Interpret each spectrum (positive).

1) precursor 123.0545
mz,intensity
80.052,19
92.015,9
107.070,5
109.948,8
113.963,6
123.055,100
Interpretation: Tentative composition C6H7N2O+. RT 199 s.

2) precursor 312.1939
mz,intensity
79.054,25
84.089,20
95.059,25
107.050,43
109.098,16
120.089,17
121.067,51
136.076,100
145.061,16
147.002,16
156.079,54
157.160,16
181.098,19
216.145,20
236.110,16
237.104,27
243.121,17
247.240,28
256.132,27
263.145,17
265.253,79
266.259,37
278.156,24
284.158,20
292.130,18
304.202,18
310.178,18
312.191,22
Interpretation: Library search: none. Formula: undetermined. Precursor loses C4H8 to 256.132. By mass alone: 136.076 C8H10NO+, 79.054 C6H7+. RT 360 s.

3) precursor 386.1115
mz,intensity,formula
88.022,23,C3H6NS+
101.076,6,
110.069,7,
118.086,4,C5H12NO2+
134.027,100,C4H8NO2S+ from *SCCC(N)C(=O)O
135.031,6,
136.019,4,
137.048,8,
147.101,5,C7H15O3+
148.006,6,C4H6NO3S+
182.997,6,C5H3N4O2S+
187.107,16,C8H15N2O3+
188.112,8,
189.000,5,
197.991,5,
204.997,5,
223.005,4,C10H7O4S+
241.115,4,
250.072,52,
251.081,15,C7H15N4O4S+
252.079,6,
258.162,5,
272.148,5,
275.083,5,
316.087,6,
322.031,4,
343.195,4,
369.228,4,
Interpretation: Likely NC(CCSCC1OC(n2cnc3c(O)ncnc32)C(O)C1O)C(=O)O (C14H19N5O6S, [M+H]+). Likely class: 5'-deoxyribonucleosides. Confidence 0.83. RT 60 s.
Ranked candidates for C14H19N5O6S [M+H]+: NC(CCSCC1OC(n2cnc3c(O)ncnc32)C(O)C1O)C(=O)O (0.83) | other (0.17)

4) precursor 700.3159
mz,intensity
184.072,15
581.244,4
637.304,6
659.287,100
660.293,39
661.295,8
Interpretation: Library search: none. Formula candidates: C33H50NO15+ (score 0.21, explains 91%). RT 613 s.

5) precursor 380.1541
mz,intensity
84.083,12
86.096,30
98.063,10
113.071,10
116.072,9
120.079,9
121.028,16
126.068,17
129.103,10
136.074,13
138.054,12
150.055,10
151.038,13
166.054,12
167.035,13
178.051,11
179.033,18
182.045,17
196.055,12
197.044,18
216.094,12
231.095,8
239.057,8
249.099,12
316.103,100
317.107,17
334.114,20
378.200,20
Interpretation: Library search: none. Formula: undetermined. Precursor loses C2H6O to 334.114. By mass alone: 129.103 C6H13N2O+, 113.071 C5H9N2O+, 86.096 C5H12N+. RT 108 s.

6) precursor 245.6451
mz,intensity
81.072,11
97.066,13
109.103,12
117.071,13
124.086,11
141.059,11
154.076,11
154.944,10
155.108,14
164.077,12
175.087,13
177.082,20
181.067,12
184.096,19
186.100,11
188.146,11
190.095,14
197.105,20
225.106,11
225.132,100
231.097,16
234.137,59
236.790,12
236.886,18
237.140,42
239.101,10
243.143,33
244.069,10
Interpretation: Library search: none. Formula: undetermined. RT 404 s.

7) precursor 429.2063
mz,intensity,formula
97.027,7,
109.074,7,
126.054,26,C6H8NO2+
127.073,8,
138.090,9,C8H12NO+
144.066,17,C6H10NO3+
145.059,8,
154.054,7,
157.096,12,C7H13N2O2+
171.070,12,
173.089,10,
178.080,8,
186.077,34,C8H12NO4+
187.108,14,C8H15N2O3+
199.108,7,C9H15N2O3+
204.086,67,C8H14NO5+
217.113,23,
250.127,100,C10H20NO6+
303.122,9,
390.206,8,
411.200,9,
412.166,7,
414.198,10,
421.209,9,
427.180,12,
427.228,18,
427.680,8,
429.201,26,
Interpretation: Tentative composition C16H33N2O11+. Another ion of the same compound would help confirm this. Confidence 0.71. RT 98 s.

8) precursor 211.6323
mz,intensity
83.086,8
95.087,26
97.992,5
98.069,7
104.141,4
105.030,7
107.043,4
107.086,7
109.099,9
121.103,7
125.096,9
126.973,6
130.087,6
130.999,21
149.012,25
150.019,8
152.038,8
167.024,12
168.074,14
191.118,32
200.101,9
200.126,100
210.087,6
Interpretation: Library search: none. Formula: undetermined. RT 560 s.

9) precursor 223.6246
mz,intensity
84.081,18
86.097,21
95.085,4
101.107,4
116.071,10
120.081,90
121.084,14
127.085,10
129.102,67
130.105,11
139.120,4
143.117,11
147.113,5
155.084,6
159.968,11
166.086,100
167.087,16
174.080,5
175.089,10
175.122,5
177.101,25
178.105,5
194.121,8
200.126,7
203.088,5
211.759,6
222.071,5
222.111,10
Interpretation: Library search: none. Formula: undetermined. RT 109 s.

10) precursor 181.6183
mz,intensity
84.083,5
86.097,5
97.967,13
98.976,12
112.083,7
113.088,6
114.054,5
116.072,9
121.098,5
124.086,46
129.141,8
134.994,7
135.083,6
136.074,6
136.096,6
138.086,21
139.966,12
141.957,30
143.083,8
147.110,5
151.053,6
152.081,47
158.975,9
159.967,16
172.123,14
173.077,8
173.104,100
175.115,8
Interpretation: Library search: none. Formula: undetermined. RT 101 s.

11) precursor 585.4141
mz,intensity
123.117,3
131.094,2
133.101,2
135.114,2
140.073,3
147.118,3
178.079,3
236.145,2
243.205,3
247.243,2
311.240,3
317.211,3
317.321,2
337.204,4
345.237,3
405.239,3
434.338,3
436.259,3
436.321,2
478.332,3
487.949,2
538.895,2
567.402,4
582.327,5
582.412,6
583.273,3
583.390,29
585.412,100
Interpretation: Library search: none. Formula: undetermined. Precursor loses H2O to 567.402. By mass alone: 133.101 C10H13+, 123.117 C9H15+. RT 600 s.

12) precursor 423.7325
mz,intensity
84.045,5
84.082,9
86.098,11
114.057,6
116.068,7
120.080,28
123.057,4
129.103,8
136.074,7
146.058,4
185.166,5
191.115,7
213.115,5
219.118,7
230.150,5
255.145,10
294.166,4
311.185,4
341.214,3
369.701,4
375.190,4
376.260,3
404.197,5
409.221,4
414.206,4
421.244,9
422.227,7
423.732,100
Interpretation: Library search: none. Formula: undetermined. Precursor loses 3 H2O to 369.701. By mass alone: 129.103 C6H13N2O+, 120.080 C8H10N+, 84.082 C5H10N+, 84.045 C4H6NO+. RT 120 s.

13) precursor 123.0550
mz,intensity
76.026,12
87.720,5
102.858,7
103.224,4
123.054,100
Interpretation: Tentative composition C6H7N2O+. This scan alone may not settle the call. RT 53 s.

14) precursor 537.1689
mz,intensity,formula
136.055,4,
136.073,4,
137.046,100,C5H5N4O+
138.045,10,C11H6+•
152.053,4,
207.083,4,
208.983,4,
268.102,4,
269.084,28,
270.088,4,
270.167,4,
278.094,3,
284.096,3,
354.167,3,
414.712,3,
535.264,3,
Interpretation: Tentative composition C20H25N8O10+. Confidence 0.62. RT 66 s.

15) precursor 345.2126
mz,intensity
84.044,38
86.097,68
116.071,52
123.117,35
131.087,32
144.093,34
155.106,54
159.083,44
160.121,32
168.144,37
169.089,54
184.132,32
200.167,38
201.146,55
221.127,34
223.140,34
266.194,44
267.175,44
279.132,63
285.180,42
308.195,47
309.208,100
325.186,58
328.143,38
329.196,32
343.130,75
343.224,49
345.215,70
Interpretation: Tentative composition C15H29N4O5+. This spectrum alone may not be enough to confirm it. RT 200 s.

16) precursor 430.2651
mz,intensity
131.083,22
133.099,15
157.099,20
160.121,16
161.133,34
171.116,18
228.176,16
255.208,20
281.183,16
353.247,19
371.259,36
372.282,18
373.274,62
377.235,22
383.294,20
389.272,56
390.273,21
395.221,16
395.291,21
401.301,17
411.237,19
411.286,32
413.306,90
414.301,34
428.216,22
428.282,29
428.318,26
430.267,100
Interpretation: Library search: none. Formula: undetermined. By mass alone: 171.116 C13H15+, 161.133 C12H17+. RT 314 s.

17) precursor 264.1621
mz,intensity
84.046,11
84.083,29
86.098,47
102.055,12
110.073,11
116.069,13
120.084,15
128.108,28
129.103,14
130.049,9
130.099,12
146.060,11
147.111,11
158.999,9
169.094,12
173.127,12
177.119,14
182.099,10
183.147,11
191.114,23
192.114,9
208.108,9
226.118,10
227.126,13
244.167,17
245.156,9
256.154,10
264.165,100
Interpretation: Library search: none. Formula: undetermined. By mass alone: 102.055 C4H8NO2+. RT 109 s.

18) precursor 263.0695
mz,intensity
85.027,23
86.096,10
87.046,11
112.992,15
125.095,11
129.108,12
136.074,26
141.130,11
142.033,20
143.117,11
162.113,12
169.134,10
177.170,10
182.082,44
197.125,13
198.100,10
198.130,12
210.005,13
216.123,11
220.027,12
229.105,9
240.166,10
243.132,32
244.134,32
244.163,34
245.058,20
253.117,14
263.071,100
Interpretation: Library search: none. Formula: undetermined. Precursor loses H2O to 245.058. By mass alone: 86.096 C5H12N+. RT 90 s.

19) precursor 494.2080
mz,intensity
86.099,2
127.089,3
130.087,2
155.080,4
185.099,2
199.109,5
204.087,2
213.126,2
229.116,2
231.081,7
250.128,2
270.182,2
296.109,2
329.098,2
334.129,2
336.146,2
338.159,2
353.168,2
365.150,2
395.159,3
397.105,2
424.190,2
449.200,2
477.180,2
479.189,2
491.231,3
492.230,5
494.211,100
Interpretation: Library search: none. Formula: undetermined. Precursor loses NH3 to 477.180. By mass alone: 130.087 C6H12NO2+. RT 91 s.

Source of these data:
Species: Mus musculus
Instrument: maXis
Preparation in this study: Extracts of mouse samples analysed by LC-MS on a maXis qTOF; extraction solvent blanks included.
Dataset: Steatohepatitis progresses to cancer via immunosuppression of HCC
Keywords: HCC, NAFLD, NASH
